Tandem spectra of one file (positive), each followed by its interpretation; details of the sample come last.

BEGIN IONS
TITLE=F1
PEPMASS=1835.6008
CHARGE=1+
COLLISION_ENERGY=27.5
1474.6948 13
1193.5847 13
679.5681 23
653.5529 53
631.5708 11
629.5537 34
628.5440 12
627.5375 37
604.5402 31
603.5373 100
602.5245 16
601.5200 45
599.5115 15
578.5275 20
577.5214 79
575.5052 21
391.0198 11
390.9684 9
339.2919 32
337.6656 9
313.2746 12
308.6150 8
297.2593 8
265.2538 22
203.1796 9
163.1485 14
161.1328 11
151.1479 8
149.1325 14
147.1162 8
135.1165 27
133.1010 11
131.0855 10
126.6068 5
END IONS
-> Best ion formula, uncertain: C118H212NO12+. This ion alone may not settle the call. Much of the strong signal is not assigned to this ion. Elutes at 20.9 min.

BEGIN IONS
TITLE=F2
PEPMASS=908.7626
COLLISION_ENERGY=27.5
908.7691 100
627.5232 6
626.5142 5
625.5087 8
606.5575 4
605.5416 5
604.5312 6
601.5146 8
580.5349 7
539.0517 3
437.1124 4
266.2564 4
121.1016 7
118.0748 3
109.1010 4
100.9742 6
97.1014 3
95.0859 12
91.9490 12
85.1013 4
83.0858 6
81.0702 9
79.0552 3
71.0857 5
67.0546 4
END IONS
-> Ion formula C56H103NNaO6+; adduct and structure open. This ion alone may not settle the call. Elutes at 20.9 min.
Peak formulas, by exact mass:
- 67.0546: C5H7+
- 71.0857: C5H11+
- 79.0552: C6H7+
- 81.0702: C6H9+
- 83.0858: C6H11+
- 85.1013: C6H13+
- 95.0859: C7H11+
- 97.1014: C7H13+
- 109.1010: C8H13+
- 121.1016: C9H13+
- 580.5349: C36H70NO4+
- 601.5146: C37H70NaO4+
- 908.7691: C56H103NNaO6+ precursor

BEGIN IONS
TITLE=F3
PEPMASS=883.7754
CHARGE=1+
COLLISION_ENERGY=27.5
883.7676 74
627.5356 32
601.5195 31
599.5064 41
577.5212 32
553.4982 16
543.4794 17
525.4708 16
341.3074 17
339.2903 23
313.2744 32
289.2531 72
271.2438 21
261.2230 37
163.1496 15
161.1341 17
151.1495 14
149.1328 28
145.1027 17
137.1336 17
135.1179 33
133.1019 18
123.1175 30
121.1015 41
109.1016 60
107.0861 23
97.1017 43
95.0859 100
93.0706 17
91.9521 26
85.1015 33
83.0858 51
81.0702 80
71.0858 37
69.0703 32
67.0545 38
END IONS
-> Fragments with one fitting formula: 163.1496 C12H19+, 161.1341 C12H17+, 151.1495 C11H19+, 149.1328 C11H17+, 145.1027 C11H13+, 137.1336 C10H17+, 135.1179 C10H15+, 133.1019 C10H13+, 123.1175 C9H15+, 121.1015 C9H13+, 109.1016 C8H13+, 107.0861 C8H11+, 97.1017 C7H13+, 95.0859 C7H11+, 93.0706 C7H9+, 85.1015 C6H13+, 83.0858 C6H11+, 81.0702 C6H9+, 71.0858 C5H11+, 69.0703 C5H9+, 67.0545 C5H7+. Elutes at 21.0 min.

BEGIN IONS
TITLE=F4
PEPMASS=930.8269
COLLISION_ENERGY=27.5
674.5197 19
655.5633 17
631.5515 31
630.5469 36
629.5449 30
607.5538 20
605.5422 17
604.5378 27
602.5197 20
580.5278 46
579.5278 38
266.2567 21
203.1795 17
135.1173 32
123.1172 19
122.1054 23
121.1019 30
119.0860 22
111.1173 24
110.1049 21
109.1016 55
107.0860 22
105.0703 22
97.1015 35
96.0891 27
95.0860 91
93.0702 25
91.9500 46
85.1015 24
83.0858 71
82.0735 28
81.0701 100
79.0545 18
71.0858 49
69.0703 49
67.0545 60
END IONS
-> Fragments with one fitting formula: 135.1173 C10H15+, 123.1172 C9H15+, 121.1019 C9H13+, 119.0860 C9H11+, 111.1173 C8H15+, 109.1016 C8H13+, 107.0860 C8H11+, 105.0703 C8H9+, 97.1015 C7H13+, 95.0860 C7H11+, 93.0702 C7H9+, 85.1015 C6H13+, 83.0858 C6H11+, 81.0701 C6H9+, 79.0545 C6H7+, 71.0858 C5H11+, 69.0703 C5H9+, 67.0545 C5H7+. Elutes at 21.0 min.

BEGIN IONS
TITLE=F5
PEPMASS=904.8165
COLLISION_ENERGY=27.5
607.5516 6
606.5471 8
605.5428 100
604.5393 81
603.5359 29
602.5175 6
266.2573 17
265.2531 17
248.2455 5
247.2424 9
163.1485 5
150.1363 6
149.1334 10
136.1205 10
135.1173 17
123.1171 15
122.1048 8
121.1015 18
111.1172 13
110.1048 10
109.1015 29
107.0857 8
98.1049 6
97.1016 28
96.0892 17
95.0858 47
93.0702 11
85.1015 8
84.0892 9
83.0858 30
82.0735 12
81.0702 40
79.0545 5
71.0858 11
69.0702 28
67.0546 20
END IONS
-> Best ion formula, uncertain: C57H108NO6+. What was isolated is the M+2 isotope of that ion. Elutes at 21.0 min.

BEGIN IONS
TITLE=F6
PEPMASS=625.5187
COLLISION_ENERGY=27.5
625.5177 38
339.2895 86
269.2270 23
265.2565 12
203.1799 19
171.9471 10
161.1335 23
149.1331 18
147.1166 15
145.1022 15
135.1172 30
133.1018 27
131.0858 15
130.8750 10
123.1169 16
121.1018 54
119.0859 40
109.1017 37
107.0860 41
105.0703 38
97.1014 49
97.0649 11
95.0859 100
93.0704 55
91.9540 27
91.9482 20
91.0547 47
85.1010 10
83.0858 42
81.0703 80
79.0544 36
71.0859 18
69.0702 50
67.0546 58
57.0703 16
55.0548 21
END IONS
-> C41H69O4+; most likely C41H70O5 as [M+H-H2O]+. No structure assigned. Class: Glycerolipids. Elutes at 21.0 min.
Peak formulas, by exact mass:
- 55.0548: C4H7+
- 57.0703: C4H9+
- 67.0546: C5H7+
- 69.0702: C5H9+
- 71.0859: C5H11+
- 79.0544: C6H7+
- 81.0703: C6H9+
- 83.0858: C6H11+
- 85.1010: C6H13+
- 91.0547: C7H7+
- 93.0704: C7H9+
- 95.0859: C7H11+
- 97.0649: C6H9O+
- 97.1014: C7H13+
- 105.0703: C8H9+
- 107.0860: C8H11+
- 109.1017: C8H13+
- 119.0859: C9H11+
- 121.1018: C9H13+
- 123.1169: C9H15+
- 131.0858: C10H11+
- 133.1018: C10H13+
- 135.1172: C10H15+
- 145.1022: C11H13+
- 147.1166: C11H15+
- 149.1331: C11H17+
- 161.1335: C12H17+
- 203.1799: C15H23+
- 269.2270: C20H29+
- 339.2895: C21H39O3+
- 625.5177: C41H69O4+ precursor

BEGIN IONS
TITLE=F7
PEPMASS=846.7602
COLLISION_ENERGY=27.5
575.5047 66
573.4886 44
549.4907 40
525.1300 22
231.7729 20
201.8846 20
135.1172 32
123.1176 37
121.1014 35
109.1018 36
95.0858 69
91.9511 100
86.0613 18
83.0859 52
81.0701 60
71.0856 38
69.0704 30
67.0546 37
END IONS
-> Best ion formula, uncertain: C53H100NO6+. This scan alone may not settle the call. Elutes at 21.0 min.
Peak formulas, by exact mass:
- 67.0546: C5H7+
- 69.0704: C5H9+
- 71.0856: C5H11+
- 81.0701: C6H9+
- 83.0859: C6H11+
- 95.0858: C7H11+
- 109.1018: C8H13+
- 121.1014: C9H13+
- 123.1176: C9H15+
- 135.1172: C10H15+
- 549.4907: C35H65O4+
- 573.4886: C37H65O4+
- 575.5047: C37H67O4+

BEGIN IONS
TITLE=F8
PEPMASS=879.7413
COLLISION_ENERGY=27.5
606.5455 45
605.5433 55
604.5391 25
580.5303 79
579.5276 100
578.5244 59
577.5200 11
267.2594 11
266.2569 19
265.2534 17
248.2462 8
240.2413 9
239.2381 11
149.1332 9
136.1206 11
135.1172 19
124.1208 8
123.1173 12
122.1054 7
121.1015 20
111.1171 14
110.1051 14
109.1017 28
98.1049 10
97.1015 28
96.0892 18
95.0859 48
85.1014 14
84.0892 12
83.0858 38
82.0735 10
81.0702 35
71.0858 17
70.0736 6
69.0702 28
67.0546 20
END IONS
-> Ion formula C55H100NaO6+; adduct and structure open. Class: Glycerolipids. This scan alone may not settle the call. Elutes at 21.1 min.
Peak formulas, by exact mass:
- 67.0546: C5H7+
- 69.0702: C5H9+
- 71.0858: C5H11+
- 81.0702: C6H9+
- 83.0858: C6H11+
- 85.1014: C6H13+
- 95.0859: C7H11+
- 97.1015: C7H13+
- 109.1017: C8H13+
- 111.1171: C8H15+
- 121.1015: C9H13+
- 123.1173: C9H15+
- 135.1172: C10H15+
- 149.1332: C11H17+
- 239.2381: C16H31O+
- 265.2534: C18H33O+

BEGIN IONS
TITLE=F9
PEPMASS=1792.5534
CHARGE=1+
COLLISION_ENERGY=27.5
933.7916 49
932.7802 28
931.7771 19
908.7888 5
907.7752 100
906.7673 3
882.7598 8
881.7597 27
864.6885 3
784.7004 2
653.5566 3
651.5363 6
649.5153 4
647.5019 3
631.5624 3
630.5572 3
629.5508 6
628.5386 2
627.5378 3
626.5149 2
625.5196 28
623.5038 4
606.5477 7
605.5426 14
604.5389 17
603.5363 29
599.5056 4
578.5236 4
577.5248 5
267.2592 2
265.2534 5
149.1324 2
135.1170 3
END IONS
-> Best ion formula, uncertain: C114H208NaO12+. This ion alone may not settle the call. Much of the strong signal is not assigned to this ion. Elutes at 21.1 min.

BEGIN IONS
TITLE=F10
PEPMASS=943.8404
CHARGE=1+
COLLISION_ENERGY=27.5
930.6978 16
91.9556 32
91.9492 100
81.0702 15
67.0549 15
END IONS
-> Fragments with one fitting formula: 81.0702 C6H9+, 67.0549 C5H7+. Elutes at 21.1 min.

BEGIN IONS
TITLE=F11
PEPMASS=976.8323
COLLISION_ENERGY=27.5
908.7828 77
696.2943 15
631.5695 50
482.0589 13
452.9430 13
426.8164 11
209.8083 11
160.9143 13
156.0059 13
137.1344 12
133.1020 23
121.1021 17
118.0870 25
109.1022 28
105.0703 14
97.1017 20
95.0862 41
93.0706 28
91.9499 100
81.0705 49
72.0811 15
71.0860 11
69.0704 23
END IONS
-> Best ion formula, uncertain: C63H110NO6+. Class: Glycerolipids. Elutes at 21.1 min.
Peak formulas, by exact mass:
- 69.0704: C5H9+
- 71.0860: C5H11+
- 81.0705: C6H9+
- 93.0706: C7H9+
- 95.0862: C7H11+
- 97.1017: C7H13+
- 105.0703: C8H9+
- 109.1022: C8H13+
- 121.1021: C9H13+
- 133.1020: C10H13+
- 631.5695: C41H75O4+
- 908.7828: C62H102NO3+ (loss of CH8O3)

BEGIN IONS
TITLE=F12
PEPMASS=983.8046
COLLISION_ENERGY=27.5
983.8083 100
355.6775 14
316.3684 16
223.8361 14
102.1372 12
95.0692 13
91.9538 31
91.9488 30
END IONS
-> Ion formula C63H108NaO6+; adduct and structure open. This ion alone may not settle the call. Much of the strong signal is not assigned to this ion. Elutes at 21.1 min.

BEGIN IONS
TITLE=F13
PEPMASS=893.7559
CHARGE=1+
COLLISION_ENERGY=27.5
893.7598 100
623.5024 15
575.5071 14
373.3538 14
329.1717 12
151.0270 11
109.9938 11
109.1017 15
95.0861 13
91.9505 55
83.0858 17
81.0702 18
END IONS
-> Ion formula C56H102NaO6+; adduct and structure open. Class: Glycerolipids. This ion alone may not settle the call. Elutes at 21.1 min.
Peak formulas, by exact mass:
- 81.0702: C6H9+
- 83.0858: C6H11+
- 95.0861: C7H11+
- 109.1017: C8H13+
- 329.1717: C18H26NaO4+
- 623.5024: C39H68NaO4+
- 893.7598: C56H102NaO6+ precursor

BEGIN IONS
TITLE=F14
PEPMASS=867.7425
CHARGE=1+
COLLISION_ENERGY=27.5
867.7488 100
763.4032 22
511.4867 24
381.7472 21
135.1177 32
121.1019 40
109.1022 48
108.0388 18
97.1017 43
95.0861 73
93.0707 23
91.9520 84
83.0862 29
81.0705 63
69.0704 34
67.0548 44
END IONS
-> Ion formula C54H100NaO6+; adduct and structure open. Class: Glycerolipids. Elutes at 21.1 min.
Peak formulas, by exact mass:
- 67.0548: C5H7+
- 69.0704: C5H9+
- 81.0705: C6H9+
- 83.0862: C6H11+
- 93.0707: C7H9+
- 95.0861: C7H11+
- 97.1017: C7H13+
- 109.1022: C8H13+
- 121.1019: C9H13+
- 135.1177: C10H15+
- 867.7488: C54H100NaO6+ precursor

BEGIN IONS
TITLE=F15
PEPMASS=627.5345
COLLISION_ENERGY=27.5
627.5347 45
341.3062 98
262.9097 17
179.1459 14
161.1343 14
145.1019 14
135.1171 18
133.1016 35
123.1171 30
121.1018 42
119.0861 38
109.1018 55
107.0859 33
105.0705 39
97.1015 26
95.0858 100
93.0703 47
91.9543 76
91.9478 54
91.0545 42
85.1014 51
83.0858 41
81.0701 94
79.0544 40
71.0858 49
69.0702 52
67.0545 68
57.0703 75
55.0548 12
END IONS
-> C41H71O4+; most likely C41H72O5 as [M+H-H2O]+. No structure assigned. Elutes at 21.1 min.
Peak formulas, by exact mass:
- 55.0548: C4H7+
- 57.0703: C4H9+
- 67.0545: C5H7+
- 69.0702: C5H9+
- 71.0858: C5H11+
- 79.0544: C6H7+
- 81.0701: C6H9+
- 83.0858: C6H11+
- 85.1014: C6H13+
- 91.0545: C7H7+
- 93.0703: C7H9+
- 95.0858: C7H11+
- 97.1015: C7H13+
- 105.0705: C8H9+
- 107.0859: C8H11+
- 109.1018: C8H13+
- 119.0861: C9H11+
- 121.1018: C9H13+
- 123.1171: C9H15+
- 133.1016: C10H13+
- 135.1171: C10H15+
- 145.1019: C11H13+
- 161.1343: C12H17+
- 341.3062: C21H41O3+
- 627.5347: C41H71O4+ precursor

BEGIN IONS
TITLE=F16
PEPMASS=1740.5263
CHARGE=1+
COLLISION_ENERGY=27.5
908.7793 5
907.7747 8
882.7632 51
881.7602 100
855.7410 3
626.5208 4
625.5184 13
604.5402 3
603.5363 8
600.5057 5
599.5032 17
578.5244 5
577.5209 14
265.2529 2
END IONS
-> Ion formula C110H204NaO12+; adduct and structure open. This ion alone may not settle the call. Much of the strong signal is not assigned to this ion. Elutes at 21.1 min.

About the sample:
Species: Mus musculus
Mass spectrometer: Thermo Q Exactive Orbitrap
Study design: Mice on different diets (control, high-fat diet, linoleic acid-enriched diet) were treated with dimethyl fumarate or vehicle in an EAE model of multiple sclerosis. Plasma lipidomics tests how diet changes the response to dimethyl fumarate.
Material: blood plasma
Treatment: vehicle
Medium: control diet
Sample: diet: ctrl; sample source: Plasma
Title: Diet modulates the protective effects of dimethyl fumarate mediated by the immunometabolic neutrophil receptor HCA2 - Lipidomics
